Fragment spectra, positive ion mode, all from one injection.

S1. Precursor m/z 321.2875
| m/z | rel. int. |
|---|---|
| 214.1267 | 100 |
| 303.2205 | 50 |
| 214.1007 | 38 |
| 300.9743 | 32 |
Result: Composition C18H38N2NaO+; not identified further. This ion alone may not settle the call. The spectrum may be mixed. RT 8.0 min. Collision energy 40.

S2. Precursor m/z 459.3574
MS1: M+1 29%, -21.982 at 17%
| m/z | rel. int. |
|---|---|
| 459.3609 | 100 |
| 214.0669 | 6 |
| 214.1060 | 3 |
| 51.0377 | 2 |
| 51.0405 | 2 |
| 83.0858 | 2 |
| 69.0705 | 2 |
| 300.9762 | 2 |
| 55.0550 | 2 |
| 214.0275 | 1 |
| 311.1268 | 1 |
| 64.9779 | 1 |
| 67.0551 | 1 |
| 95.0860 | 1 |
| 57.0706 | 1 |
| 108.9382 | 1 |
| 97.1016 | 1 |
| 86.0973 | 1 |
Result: By mass alone: 97.1016 C7H13+, 95.0860 C7H11+, 86.0973 C5H12N+, 83.0858 C6H11+, 69.0705 C5H9+, 57.0706 C4H9+, 55.0550 C4H7+. No formula scored well. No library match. RT 8.0 min. Collision energy 40.

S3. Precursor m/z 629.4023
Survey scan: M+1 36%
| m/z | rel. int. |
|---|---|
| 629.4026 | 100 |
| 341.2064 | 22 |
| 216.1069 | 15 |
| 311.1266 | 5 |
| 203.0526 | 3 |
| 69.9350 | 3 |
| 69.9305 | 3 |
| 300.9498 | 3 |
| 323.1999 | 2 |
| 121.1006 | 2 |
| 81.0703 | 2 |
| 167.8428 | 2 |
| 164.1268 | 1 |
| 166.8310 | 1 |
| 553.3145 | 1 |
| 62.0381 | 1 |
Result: Tentative composition C35H58NaO8+. RT 8.0 min. Collision energy 40.

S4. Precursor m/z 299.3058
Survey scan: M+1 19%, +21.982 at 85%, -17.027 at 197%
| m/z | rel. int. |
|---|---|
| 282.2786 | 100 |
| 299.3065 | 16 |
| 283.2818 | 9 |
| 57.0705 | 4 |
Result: Composition C18H39N2O+; not identified further. RT 8.0 min. Collision energy 40.

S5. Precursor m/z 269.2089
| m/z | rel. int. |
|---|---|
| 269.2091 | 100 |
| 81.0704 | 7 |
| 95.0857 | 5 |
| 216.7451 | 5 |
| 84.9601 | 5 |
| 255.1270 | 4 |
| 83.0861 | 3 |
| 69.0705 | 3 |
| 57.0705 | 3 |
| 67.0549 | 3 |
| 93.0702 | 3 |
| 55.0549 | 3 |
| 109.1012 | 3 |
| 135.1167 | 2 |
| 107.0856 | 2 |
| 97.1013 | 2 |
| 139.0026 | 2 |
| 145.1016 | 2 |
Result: By mass alone: 69.0705 C5H9+, 67.0549 C5H7+, 57.0705 C4H9+, 55.0549 C4H7+. No formula scored well. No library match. The spectrum may be mixed. RT 8.0 min. Collision energy 40.

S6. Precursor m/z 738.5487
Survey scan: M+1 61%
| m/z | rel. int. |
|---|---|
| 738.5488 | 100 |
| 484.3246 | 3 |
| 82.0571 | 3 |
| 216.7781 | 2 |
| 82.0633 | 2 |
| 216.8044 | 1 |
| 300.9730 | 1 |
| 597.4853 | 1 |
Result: Tentative composition C40H77NNaO9+. This ion alone may not settle the call. RT 8.0 min. Collision energy 40.

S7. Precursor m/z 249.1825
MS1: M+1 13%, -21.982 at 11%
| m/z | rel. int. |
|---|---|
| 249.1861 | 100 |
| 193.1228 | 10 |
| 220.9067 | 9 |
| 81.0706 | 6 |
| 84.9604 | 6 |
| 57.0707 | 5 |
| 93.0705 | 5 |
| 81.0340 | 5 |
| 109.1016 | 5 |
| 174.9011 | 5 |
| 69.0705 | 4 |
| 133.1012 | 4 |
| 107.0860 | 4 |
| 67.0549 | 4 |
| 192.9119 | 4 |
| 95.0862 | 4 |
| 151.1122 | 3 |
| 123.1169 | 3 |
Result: By mass alone: 123.1169 C9H15+, 109.1016 C8H13+, 95.0862 C7H11+, 81.0706 C6H9+, 69.0705 C5H9+, 67.0549 C5H7+, 57.0707 C4H9+. No formula scored well. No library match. RT 8.0 min. Collision energy 40.

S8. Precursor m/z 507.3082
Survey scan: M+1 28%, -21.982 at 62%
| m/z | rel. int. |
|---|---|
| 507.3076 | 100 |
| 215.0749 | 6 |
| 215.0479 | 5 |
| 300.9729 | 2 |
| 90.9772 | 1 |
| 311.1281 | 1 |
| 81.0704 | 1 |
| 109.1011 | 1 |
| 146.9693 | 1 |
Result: Composition C30H44NaO5+; not identified further. This ion alone may not settle the call. RT 8.0 min. Collision energy 40.

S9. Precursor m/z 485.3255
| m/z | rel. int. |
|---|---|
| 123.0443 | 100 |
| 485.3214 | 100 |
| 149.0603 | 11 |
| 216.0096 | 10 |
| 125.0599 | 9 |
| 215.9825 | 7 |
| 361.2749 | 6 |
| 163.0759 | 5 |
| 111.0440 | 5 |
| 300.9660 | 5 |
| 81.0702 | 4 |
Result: Candidate ion formulas, none certain: C30H45O5+ (74% of fragment height). If right, neutral C30H44O5, [M+H]+. Assuming C30H45O5+: fragment formulas: 361.2749 C23H37O3+, 163.0759 C10H11O2+, 149.0603 C9H9O2+, 125.0599 C7H9O2+, 123.0443 C7H7O2+, 111.0440 C6H7O2+, 81.0702 C6H9+. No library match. The spectrum may be mixed. RT 8.0 min. Collision energy 40.

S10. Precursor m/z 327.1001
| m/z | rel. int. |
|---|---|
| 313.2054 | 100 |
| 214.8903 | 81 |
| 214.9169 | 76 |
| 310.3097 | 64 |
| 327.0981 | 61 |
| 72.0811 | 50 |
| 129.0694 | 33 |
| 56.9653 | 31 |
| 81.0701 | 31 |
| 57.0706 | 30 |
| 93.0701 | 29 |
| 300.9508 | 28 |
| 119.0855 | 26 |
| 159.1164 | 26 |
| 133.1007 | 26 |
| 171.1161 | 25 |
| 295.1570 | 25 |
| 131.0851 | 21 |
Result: By mass alone: 119.0855 C9H11+, 93.0701 C7H9+, 81.0701 C6H9+, 72.0811 C4H10N+, 57.0706 C4H9+. No formula scored well. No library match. The spectrum may be mixed. RT 8.0 min. Collision energy 40.

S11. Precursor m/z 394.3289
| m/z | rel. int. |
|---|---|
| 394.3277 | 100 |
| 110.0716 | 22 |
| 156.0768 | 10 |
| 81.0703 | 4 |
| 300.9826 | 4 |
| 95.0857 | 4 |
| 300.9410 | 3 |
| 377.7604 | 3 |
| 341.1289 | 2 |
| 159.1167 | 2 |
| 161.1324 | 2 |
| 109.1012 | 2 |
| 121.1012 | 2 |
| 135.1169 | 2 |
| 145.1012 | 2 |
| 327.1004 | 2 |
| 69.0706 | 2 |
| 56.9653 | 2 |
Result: By mass alone: 161.1324 C12H17+, 159.1167 C12H15+, 156.0768 C6H10N3O2+, 145.1012 C11H13+, 135.1169 C10H15+, 121.1012 C9H13+, 110.0716 C5H8N3+, 109.1012 C8H13+, 95.0857 C7H11+, 81.0703 C6H9+, 69.0706 C5H9+. Possible markers: 110.0716 (histidine immonium). No formula scored well. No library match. The spectrum may be mixed. RT 8.0 min. Collision energy 40.

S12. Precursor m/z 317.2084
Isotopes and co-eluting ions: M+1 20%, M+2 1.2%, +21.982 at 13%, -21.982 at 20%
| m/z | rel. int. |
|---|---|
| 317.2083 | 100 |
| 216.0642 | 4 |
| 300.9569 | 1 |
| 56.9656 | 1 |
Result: Composition C18H30NaO3+; not identified further. This ion alone may not settle the call. RT 8.0 min. Collision energy 40.

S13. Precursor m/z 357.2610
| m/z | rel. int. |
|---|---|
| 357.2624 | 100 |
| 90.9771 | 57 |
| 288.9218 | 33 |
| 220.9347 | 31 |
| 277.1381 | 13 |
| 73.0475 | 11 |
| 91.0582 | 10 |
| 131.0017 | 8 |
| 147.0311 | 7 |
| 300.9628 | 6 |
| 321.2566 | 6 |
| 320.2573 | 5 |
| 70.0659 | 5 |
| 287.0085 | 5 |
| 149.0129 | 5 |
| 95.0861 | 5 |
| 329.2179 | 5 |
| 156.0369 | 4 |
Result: By mass alone: 95.0861 C7H11+, 70.0659 C4H8N+. No formula scored well. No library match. The spectrum may be mixed. RT 8.0 min. Collision energy 40.

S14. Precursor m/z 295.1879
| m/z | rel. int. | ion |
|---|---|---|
| 295.1883 | 100 | C15H28NaO4+ (precursor) |
| 90.9771 | 74 |  |
| 277.2164 | 60 |  |
| 158.9640 | 41 |  |
| 214.2029 | 41 |  |
| 81.0704 | 39 | C6H9+ |
| 95.0860 | 29 | C7H11+ |
| 93.0704 | 26 | C7H9+ |
| 67.0549 | 26 | C5H7+ |
| 279.2314 | 25 |  |
| 69.0705 | 22 | C5H9+ |
| 226.9513 | 18 |  |
| 107.0858 | 18 | C8H11+ |
| 109.1016 | 16 | C8H13+ |
| 79.0547 | 16 | C6H7+ |
| 55.0550 | 15 | C4H7+ |
| 135.1165 | 15 | C10H15+ |
| 151.1118 | 14 | C10H15O+ |
Result: Tentative composition C15H28NaO4+. Confidence 0.58. The spectrum may be mixed. RT 8.0 min. Collision energy 40.

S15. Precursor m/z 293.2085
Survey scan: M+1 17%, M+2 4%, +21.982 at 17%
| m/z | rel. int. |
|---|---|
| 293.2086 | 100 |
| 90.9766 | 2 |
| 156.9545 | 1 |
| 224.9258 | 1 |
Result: Tentative composition C16H30NaO3+. This ion alone may not settle the call. RT 8.0 min. Collision energy 40.

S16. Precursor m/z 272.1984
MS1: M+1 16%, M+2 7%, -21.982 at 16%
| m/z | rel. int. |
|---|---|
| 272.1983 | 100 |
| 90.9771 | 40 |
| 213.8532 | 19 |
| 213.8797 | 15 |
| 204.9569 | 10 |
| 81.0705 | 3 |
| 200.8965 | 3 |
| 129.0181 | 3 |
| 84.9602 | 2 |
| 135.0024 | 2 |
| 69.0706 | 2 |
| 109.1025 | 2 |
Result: By mass alone: 81.0705 C6H9+, 69.0706 C5H9+. No formula scored well. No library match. RT 8.0 min. Collision energy 40.

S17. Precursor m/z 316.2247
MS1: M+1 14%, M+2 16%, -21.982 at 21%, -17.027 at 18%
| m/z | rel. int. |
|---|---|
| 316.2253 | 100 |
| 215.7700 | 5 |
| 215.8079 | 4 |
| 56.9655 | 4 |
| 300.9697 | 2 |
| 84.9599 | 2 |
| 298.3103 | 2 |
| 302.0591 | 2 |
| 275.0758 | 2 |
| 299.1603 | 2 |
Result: Composition C18H31NNaO2+; not identified further. This ion alone may not settle the call. RT 8.0 min. Collision energy 40.

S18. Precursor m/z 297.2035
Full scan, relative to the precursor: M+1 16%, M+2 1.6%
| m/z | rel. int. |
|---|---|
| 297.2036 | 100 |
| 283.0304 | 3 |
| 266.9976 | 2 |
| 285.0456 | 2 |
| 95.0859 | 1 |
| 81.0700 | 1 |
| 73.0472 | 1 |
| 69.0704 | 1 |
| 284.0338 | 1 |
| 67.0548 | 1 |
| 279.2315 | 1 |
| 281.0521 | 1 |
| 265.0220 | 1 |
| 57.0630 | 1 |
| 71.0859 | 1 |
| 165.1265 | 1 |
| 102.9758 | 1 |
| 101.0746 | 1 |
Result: C15H30NaO4+; most likely C15H30O4 as [M+Na]+. No structure assigned. RT 8.0 min. Collision energy 40.

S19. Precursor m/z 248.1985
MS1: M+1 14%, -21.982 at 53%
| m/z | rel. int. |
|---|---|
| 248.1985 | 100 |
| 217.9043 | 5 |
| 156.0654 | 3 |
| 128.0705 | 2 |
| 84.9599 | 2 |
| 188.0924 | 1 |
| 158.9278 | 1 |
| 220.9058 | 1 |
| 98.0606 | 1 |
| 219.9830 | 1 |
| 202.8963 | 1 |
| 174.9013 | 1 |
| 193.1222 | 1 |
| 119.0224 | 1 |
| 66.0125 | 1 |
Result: Composition C14H27NNaO+; not identified further. This ion alone may not settle the call. RT 8.0 min. Collision energy 40.

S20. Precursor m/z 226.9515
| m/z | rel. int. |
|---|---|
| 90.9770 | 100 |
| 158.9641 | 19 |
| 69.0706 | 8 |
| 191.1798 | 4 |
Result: Likely salt cluster ion: C3H3O6Na4+. Confidence 0.97. The spectrum may be mixed. RT 8.0 min. Collision energy 40.

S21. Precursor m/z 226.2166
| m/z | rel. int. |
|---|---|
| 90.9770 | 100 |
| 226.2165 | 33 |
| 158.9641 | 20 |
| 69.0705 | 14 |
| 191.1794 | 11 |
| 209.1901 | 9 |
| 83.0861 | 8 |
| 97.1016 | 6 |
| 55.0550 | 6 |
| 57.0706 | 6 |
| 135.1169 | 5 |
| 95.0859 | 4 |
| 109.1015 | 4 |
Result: Composition C14H28NO+; not identified further. Some main peaks are unassigned, so the spectrum may be mixed. The spectrum may be mixed. RT 8.0 min. Collision energy 40.

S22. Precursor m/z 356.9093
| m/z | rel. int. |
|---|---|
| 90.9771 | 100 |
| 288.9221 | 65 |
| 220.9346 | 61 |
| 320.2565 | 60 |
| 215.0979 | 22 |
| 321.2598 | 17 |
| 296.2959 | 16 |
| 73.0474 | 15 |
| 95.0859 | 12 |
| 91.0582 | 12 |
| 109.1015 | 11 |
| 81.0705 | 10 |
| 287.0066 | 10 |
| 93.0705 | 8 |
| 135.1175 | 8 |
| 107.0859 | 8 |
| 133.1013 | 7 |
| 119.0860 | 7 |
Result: By mass alone: 135.1175 C10H15+, 133.1013 C10H13+, 119.0860 C9H11+, 109.1015 C8H13+, 107.0859 C8H11+, 95.0859 C7H11+, 93.0705 C7H9+, 81.0705 C6H9+. No formula scored well. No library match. The spectrum may be mixed. RT 8.0 min. Collision energy 40.

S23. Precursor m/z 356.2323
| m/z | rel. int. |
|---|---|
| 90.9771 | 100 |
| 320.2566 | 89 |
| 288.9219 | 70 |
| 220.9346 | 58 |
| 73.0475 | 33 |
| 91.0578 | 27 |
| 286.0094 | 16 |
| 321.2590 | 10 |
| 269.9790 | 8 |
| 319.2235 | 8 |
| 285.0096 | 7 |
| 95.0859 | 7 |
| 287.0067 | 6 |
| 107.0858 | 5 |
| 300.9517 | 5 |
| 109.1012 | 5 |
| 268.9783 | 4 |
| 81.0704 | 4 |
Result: Mass differences fit HCl to 320.2566. By mass alone: 107.0858 C8H11+, 95.0859 C7H11+. No formula scored well. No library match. The spectrum may be mixed. RT 8.0 min. Collision energy 40.

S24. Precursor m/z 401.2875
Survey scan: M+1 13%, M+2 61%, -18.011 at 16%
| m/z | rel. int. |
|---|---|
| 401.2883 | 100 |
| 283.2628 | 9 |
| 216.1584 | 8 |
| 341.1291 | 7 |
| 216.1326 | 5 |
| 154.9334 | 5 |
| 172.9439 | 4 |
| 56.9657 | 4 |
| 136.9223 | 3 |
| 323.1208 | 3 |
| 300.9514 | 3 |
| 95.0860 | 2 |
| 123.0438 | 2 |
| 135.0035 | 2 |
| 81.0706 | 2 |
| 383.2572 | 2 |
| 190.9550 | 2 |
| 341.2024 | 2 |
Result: By mass alone: 95.0860 C7H11+, 81.0706 C6H9+. No formula scored well. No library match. RT 8.0 min. Collision energy 40.

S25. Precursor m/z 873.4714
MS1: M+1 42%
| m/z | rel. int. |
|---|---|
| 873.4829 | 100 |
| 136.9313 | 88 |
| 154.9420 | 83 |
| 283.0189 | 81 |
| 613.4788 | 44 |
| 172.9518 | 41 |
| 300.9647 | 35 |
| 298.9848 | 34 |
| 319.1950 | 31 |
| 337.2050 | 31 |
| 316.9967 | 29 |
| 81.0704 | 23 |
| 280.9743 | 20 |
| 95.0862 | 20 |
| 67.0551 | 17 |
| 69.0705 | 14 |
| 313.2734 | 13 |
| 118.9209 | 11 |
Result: By mass alone: 95.0862 C7H11+, 81.0704 C6H9+, 69.0705 C5H9+. No formula scored well. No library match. RT 8.1 min. Collision energy 40.

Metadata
Sample origin: Triticum aestivum
Acquired on: Thermo Q Exactive HF-X Orbitrap
This injection: method: positive polarity, C18; material: grain; extract: 80% methanol; strain: Zhoumai 22; cultivar: ZM22; sample source: wheat grains
Data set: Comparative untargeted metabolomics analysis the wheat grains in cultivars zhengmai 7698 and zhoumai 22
